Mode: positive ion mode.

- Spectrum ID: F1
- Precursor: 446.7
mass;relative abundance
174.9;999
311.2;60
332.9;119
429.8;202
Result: Likely inorganic or metal-containing ion. Retention time: 0.9 min.

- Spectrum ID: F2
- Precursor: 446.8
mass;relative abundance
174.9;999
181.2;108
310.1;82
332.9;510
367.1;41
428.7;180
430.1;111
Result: Likely inorganic or metal-containing ion. Retention time: 0.9 min.

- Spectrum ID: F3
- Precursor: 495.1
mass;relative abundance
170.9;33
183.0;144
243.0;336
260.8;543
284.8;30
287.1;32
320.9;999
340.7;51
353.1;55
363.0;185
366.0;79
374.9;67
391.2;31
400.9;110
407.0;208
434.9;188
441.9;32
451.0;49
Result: Likely inorganic or metal-containing ion. Retention time: 1.1 min.

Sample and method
Organism or sample type: Streptomyces sp.
Instrument: LCQ Fleet
Run details: time: 72 h; material: supernatant; medium: M8; strain: ID38640
Project: Streptomyces sp. ID38640 with associated metabolites
